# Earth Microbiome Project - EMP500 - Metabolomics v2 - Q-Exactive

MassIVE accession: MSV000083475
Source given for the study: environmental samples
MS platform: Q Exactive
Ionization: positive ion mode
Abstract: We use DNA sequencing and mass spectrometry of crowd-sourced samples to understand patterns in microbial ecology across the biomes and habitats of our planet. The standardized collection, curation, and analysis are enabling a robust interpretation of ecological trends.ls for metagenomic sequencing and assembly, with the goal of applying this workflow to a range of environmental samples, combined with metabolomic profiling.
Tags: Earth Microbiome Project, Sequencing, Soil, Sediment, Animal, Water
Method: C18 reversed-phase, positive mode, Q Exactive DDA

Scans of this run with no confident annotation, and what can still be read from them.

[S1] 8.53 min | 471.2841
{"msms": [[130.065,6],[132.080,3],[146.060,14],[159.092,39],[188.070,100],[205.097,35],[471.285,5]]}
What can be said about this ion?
Tentative composition C23H45NaO6P+. A better scan would help confirm this. Much of the strong signal is not assigned to this ion.

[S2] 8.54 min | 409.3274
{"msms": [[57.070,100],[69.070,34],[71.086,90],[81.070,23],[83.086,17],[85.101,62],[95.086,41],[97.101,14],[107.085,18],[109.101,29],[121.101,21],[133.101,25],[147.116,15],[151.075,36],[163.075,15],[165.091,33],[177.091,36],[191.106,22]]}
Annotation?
Fragments with one fitting formula: 165.091 C10H13O2+, 151.075 C9H11O2+, 147.116 C11H15+, 133.101 C10H13+, 121.101 C9H13+, 109.101 C8H13+, 107.085 C8H11+, 97.101 C7H13+, 95.086 C7H11+, 85.101 C6H13+, 83.086 C6H11+, 81.070 C6H9+, 71.086 C5H11+, 69.070 C5H9+, 57.070 C4H9+.

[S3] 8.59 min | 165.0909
{"msms": [[67.055,6,"C5H7+ loss of C5H6O2"],[81.070,3,"C6H9+ loss of C4H4O2"],[83.060,7],[91.054,3,"C7H7+ loss of C3H6O2"],[93.070,3,"C7H9+ loss of C3H4O2"],[95.085,6,"C7H11+ loss of C3H2O2"],[105.070,4,"C8H9+ loss of C2H4O2"],[107.060,8],[109.101,9,"C8H13+ loss of C2O2"],[119.085,12,"C9H11+ loss of CH2O2"],[121.101,5,"C9H13+ loss of CO2"],[123.080,3,"C8H11O+ loss of C2H2O"],[124.087,13],[137.096,8,"C9H13O+ loss of CO"],[146.064,3],[147.081,10,"C10H11O+ loss of H2O"],[148.086,16],[165.091,100,"precursor"]]}
What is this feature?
Ion formula C10H13O2+; adduct and structure open. Estimated probability 0.96.

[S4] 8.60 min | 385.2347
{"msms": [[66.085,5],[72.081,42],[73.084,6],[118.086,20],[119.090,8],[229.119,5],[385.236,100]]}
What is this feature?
Tentative composition C22H34NaO4+. A better scan would help confirm this.

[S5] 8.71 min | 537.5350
{"msms": [[87.940,3],[281.294,31,"C18H37N2+"],[282.279,100,"C18H36NO+"],[299.306,18,"C18H39N2O+"],[311.161,4]]}
What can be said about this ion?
Likely N-[2-(hexadecanoylamino)ethyl]hexadecanamide, CCCCCCCCCCCCCCCC(=O)NCCNC(=O)CCCCCCCCCCCCCCC or a close isomer (C34H68N2O2, [M+H]+). Estimated probability 0.73.
Structure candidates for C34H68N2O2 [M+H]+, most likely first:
- N-[2-(hexadecanoylamino)ethyl]hexadecanamide, CCCCCCCCCCCCCCCC(=O)NCCNC(=O)CCCCCCCCCCCCCCC: 0.73
- 2-hexyl-N-[2-(2-hexyldecanoylamino)ethyl]decanamide, CCCCCCCCC(CCCCCC)C(=O)NCCNC(=O)C(CCCCCC)CCCCCCCC: 0.04
- not listed: 0.23

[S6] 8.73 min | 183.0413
{"msms": [[57.034,8,"C3H5O+"],[98.984,100,"H4O4P+ loss of C5H8O"],[118.967,11],[131.974,3],[155.010,83,"C3H8O5P+ loss of C2H4"],[155.975,3],[167.821,3],[178.944,3],[183.041,10,"precursor"]]}
Best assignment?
Ion C5H12O5P+, likely [M+H]+ of C5H11O5P; structure open. Estimated probability 0.82.
Structure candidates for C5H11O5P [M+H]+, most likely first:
- ethyl oxiran-2-ylmethyl hydrogen phosphate, CCOP(=O)(O)OCC1CO1: 0.18
- CCOP1(=O)OCC(CO)O1 (in silico): 0.09
- CCOP1(=O)OCC(O)CO1 (in silico): 0.03
- not listed: 0.70

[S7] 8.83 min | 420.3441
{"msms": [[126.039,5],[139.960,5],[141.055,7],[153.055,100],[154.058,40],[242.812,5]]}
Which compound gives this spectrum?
Fragments with one fitting formula: 153.055 C8H9O3+, 141.055 C7H9O3+.

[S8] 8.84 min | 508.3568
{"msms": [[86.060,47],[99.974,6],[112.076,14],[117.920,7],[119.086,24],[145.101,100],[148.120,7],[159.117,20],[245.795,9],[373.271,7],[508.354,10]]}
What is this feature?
Fragments with one fitting formula: 159.117 C12H15+, 145.101 C11H13+, 119.086 C9H11+, 112.076 C6H10NO+, 86.060 C4H8NO+.
